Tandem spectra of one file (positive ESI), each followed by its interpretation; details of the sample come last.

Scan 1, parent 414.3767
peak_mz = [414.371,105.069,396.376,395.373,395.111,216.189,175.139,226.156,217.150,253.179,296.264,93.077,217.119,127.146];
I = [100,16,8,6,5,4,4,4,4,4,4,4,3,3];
Best ion formula, uncertain: C28H48NO+. A better scan would help confirm this. RT 8.6 min.

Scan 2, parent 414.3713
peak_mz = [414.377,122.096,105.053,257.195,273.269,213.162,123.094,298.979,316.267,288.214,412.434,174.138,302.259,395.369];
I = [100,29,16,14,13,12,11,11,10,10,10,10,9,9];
Best ion formula, uncertain: C28H48NO+. A better scan would help confirm this. RT 8.7 min.

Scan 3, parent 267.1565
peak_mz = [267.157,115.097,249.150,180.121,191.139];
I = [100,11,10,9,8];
Best ion formula, uncertain: C15H23O4+. A better scan would help confirm this. RT 8.6 min.

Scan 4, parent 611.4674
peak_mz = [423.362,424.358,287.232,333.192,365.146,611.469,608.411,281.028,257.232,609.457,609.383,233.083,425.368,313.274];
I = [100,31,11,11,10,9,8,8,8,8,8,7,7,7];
assignment = ["C30H47O+","","","","","C39H63O5+ (precursor)","","","","","","C13H13O4+","","C19H37O3+"]
Ion C39H63O5+, likely [M+H]+ of C39H62O5; structure open. Class: Prenol lipids. A better scan would help confirm this. RT 8.7 min.

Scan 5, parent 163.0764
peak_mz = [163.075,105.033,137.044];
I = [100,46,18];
assignment = ["C10H11O2+ (precursor)","C7H5O+ (C3H6O lost)",""]
Ion formula C10H11O2+; adduct and structure open. A better scan would help confirm this. RT 8.6 min.
Chance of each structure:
Benzoylacetone, CC(=O)CC(=O)c1ccccc1 as [M+H]+: 25%
Allyl benzoate, C=CCOC(=O)c1ccccc1 as [M+H]+: 13%
3-hydroxypropyl benzoate, O=C(OCCCO)c1ccccc1 as [M+H-H2O]+: 3%
something else: 59%

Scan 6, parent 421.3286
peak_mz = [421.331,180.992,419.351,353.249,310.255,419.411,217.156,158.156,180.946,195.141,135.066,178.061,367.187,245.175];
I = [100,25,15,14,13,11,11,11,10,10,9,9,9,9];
Best ion formula, uncertain: C24H46NaO4+. Another ion of the same compound would help confirm this. RT 8.7 min.

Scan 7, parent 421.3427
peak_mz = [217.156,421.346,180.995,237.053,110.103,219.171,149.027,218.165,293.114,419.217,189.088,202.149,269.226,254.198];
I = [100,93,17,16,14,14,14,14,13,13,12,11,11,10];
Best ion formula, uncertain: C30H45O+. A better scan would help confirm this. Much of the strong signal is not assigned to this ion. RT 8.7 min.

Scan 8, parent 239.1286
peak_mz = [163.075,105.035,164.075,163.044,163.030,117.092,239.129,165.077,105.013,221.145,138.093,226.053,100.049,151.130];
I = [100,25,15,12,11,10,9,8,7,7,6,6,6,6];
assignment = ["C10H11O2+ (C3H8O2 lost)","C7H5O+","","","","C6H13O2+","C13H19O4+ (precursor)","","","","","","",""]
Ion C13H19O4+, likely [M+H]+ of C13H18O4; structure open. Class: Benzene and substituted derivatives. A better scan would help confirm this. RT 8.7 min.
Chance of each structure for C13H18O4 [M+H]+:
1-(2-hydroxypropoxy)propan-2-yl benzoate, CC(O)COCC(C)OC(=O)c1ccccc1: 30%
3-(3-hydroxypropoxy)propyl benzoate, O=C(OCCCOCCCO)c1ccccc1: 11%
2-(2-hydroxypropoxy)propyl benzoate, CC(O)COC(C)COC(=O)c1ccccc1: 5%
1-(1-hydroxypropan-2-yloxy)propan-2-yl benzoate, CC(CO)OCC(C)OC(=O)c1ccccc1: 5%
2-(1-hydroxypropan-2-yloxy)propyl benzoate, CC(CO)OC(C)COC(=O)c1ccccc1: 3%
something else: 46%

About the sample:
Sample origin: Homo sapiens
Instrument: maXis
Study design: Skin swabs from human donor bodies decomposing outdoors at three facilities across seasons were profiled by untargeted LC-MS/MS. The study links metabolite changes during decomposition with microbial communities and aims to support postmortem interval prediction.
Sample: method: reverse phase C18, positive ESI, maXis II; material: skin swab; clinical group: deceased; extract: 80% methanol; treatment: decomposition of donor body outdoors
Data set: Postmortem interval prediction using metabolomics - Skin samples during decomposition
